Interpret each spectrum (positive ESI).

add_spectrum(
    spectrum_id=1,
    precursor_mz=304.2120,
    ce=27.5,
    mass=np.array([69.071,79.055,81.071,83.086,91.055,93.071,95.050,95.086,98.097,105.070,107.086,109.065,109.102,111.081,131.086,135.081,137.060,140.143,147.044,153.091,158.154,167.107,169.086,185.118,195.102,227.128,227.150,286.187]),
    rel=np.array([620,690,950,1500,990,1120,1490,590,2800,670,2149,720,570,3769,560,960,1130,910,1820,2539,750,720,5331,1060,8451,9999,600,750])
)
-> Tentative composition C15H30NO5+. (p = 0.80).
Peaks: 227.128 C12H19O4+ (loss of C3H11NO); 185.118 C10H17O3+; 167.107 C10H15O2+; 158.154 C9H20NO+; 153.091 C9H13O2+; 147.044 C9H7O2+; 140.143 C9H18N+; 137.060 C8H9O2+; 135.081 C9H11O+; 131.086 C10H11+; 111.081 C7H11O+; 109.102 C8H13+; 109.065 C7H9O+; 107.086 C8H11+; 105.070 C8H9+; 98.097 C6H12N+; 95.086 C7H11+; 95.050 C6H7O+; 93.071 C7H9+; 91.055 C7H7+; 83.086 C6H11+; 81.071 C6H9+; 79.055 C6H7+; 69.071 C5H9+

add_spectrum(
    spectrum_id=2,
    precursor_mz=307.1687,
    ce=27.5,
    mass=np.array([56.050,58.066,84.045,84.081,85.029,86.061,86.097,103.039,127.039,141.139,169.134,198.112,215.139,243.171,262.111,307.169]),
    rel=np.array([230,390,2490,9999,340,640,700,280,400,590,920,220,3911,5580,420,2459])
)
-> Formula candidates: C13H27N2O4S+ (89% of fragment height). If right, neutral C13H26N2O4S, [M+H]+. Under C13H27N2O4S+: main product ions: 262.111 C11H20NO4S+, 243.171 C12H23N2O3+, 215.139 C10H19N2O3+, 169.134 C9H17N2O+, 141.139 C8H17N2+, 127.039 C6H7O3+, 86.097 C5H12N+, 86.061 C4H8NO+, 84.081 C5H10N+, 84.045 C4H6NO+.

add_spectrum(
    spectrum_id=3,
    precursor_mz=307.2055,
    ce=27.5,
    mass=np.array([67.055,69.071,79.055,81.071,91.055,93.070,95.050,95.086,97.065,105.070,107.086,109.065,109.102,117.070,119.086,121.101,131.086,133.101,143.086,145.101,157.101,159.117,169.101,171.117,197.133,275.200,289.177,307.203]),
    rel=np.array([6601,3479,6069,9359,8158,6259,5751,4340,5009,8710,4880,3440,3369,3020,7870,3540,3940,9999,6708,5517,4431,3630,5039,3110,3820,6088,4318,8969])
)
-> Formula candidates: C22H27O+ (86% of fragment height). Under C22H27O+: main product ions: 197.133 C15H17+, 171.117 C13H15+, 169.101 C13H13+, 159.117 C12H15+, 157.101 C12H13+, 145.101 C11H13+, 143.086 C11H11+, 133.101 C10H13+, 131.086 C10H11+, 121.101 C9H13+, 119.086 C9H11+, 117.070 C9H9+, 109.102 C8H13+, 109.065 C7H9O+, 107.086 C8H11+, 105.070 C8H9+, 97.065 C6H9O+, 95.086 C7H11+, 95.050 C6H7O+, 93.070 C7H9+, 91.055 C7H7+, 81.071 C6H9+, 79.055 C6H7+, 69.071 C5H9+, 67.055 C5H7+.

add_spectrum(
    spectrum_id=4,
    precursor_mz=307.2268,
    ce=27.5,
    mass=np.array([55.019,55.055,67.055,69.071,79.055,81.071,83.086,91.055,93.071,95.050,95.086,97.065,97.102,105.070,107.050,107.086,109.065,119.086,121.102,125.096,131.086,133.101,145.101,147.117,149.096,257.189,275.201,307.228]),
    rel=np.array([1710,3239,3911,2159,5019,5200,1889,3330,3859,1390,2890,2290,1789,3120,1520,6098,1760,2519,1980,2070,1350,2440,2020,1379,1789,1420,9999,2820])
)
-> Tentatively the lipid FA 18:4;O methyl ester (C19H30O3, [M+H]+). (p = 0.50).
Peaks: 307.228 C19H31O3+ (precursor); 275.201 C18H27O2+ (loss of CH4O); 149.096 C10H13O+; 147.117 C11H15+; 145.101 C11H13+; 133.101 C10H13+; 131.086 C10H11+; 125.096 C8H13O+; 121.102 C9H13+; 119.086 C9H11+; 109.065 C7H9O+; 107.086 C8H11+; 107.050 C7H7O+; 105.070 C8H9+; 97.102 C7H13+; 97.065 C6H9O+; 95.086 C7H11+; 95.050 C6H7O+; 93.071 C7H9+; 91.055 C7H7+; 83.086 C6H11+; 81.071 C6H9+; 79.055 C6H7+; 69.071 C5H9+; 67.055 C5H7+; 55.055 C4H7+; 55.019 C3H3O+

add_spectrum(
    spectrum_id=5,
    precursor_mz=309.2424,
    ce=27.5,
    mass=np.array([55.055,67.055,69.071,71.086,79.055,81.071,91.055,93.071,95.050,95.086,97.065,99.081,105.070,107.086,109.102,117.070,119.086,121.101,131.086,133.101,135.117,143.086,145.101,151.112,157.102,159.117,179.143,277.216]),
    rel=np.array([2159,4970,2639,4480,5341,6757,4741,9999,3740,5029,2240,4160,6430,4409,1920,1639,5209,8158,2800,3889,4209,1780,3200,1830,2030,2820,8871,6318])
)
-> Ion C19H33O3+, likely [M+H]+ of C19H32O3; structure open. (p = 0.73).
Peaks: 277.216 C18H29O2+ (loss of CH4O); 179.143 C12H19O+; 159.117 C12H15+; 157.102 C12H13+; 151.112 C10H15O+; 145.101 C11H13+; 143.086 C11H11+; 135.117 C10H15+; 133.101 C10H13+; 131.086 C10H11+; 121.101 C9H13+; 119.086 C9H11+; 117.070 C9H9+; 109.102 C8H13+; 107.086 C8H11+; 105.070 C8H9+; 99.081 C6H11O+; 97.065 C6H9O+; 95.086 C7H11+; 95.050 C6H7O+; 93.071 C7H9+; 91.055 C7H7+; 81.071 C6H9+; 79.055 C6H7+; 71.086 C5H11+; 69.071 C5H9+; 67.055 C5H7+; 55.055 C4H7+

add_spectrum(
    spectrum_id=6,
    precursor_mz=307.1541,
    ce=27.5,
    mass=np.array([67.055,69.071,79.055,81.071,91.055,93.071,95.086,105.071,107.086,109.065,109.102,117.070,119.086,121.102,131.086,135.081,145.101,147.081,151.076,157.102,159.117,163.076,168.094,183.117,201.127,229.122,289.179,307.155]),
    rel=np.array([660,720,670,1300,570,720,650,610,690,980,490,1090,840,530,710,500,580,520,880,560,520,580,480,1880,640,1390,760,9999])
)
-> Ion C17H23O5+, likely [M+H]+ of C17H22O5; structure open. (p = 0.84).
Peaks: 307.155 C17H23O5+ (precursor); 229.122 C15H17O2+ (loss of C2H6O3); 183.117 C14H15+; 168.094 C13H12+•; 163.076 C10H11O2+; 159.117 C12H15+; 157.102 C12H13+; 151.076 C9H11O2+; 147.081 C10H11O+; 145.101 C11H13+; 135.081 C9H11O+; 131.086 C10H11+; 121.102 C9H13+; 119.086 C9H11+; 117.070 C9H9+; 109.102 C8H13+; 109.065 C7H9O+; 107.086 C8H11+; 105.071 C8H9+; 95.086 C7H11+; 93.071 C7H9+; 91.055 C7H7+; 81.071 C6H9+; 79.055 C6H7+; 69.071 C5H9+; 67.055 C5H7+

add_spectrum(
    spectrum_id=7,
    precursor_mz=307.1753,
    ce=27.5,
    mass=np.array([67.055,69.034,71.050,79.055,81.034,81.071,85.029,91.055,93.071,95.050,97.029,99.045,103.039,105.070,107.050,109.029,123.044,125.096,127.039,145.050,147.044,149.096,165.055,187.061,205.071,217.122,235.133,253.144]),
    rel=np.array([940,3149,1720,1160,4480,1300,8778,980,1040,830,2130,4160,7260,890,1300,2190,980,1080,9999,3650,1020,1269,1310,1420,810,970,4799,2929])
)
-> Tentative composition C14H27O7+. (p = 0.63).
Peaks: 253.144 C14H21O4+ (loss of 3 H2O); 235.133 C14H19O3+ (loss of H8O4); 217.122 C14H17O2+ (loss of H10O5); 205.071 C8H13O6+; 165.055 C9H9O3+; 149.096 C10H13O+; 147.044 C9H7O2+; 145.050 C6H9O4+; 127.039 C6H7O3+; 125.096 C8H13O+; 123.044 C7H7O2+; 109.029 C6H5O2+; 107.050 C7H7O+; 105.070 C8H9+; 103.039 C4H7O3+; 99.045 C5H7O2+; 97.029 C5H5O2+; 95.050 C6H7O+; 93.071 C7H9+; 91.055 C7H7+; 85.029 C4H5O2+; 81.071 C6H9+; 81.034 C5H5O+; 79.055 C6H7+; 71.050 C4H7O+; 69.034 C4H5O+; 67.055 C5H7+

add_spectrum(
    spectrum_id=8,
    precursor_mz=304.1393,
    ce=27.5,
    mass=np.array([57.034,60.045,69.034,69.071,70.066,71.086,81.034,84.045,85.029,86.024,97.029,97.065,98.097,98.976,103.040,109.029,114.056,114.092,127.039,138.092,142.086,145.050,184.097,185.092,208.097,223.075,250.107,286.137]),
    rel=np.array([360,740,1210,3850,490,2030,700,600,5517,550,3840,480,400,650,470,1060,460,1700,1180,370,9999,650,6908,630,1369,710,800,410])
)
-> Ion C13H22NO7+, likely [M+H]+ of C13H21NO7; structure open. (p = 0.81).
Peaks: 208.097 C11H14NO3+ (loss of C2H8O4); 184.097 C9H14NO3+; 145.050 C6H9O4+; 142.086 C7H12NO2+; 127.039 C6H7O3+; 114.092 C6H12NO+; 114.056 C5H8NO2+; 109.029 C6H5O2+; 103.040 C4H7O3+; 98.097 C6H12N+; 97.065 C6H9O+; 97.029 C5H5O2+; 86.024 C3H4NO2+; 85.029 C4H5O2+; 84.045 C4H6NO+; 81.034 C5H5O+; 71.086 C5H11+; 70.066 C4H8N+; 69.071 C5H9+; 69.034 C4H5O+; 60.045 C2H6NO+

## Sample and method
Source given for the study: Begonia cucullata
Instrument: Q Exactive
Project: Reference metabolome of Begonia cucullata, several tissues, redundant spectra removed
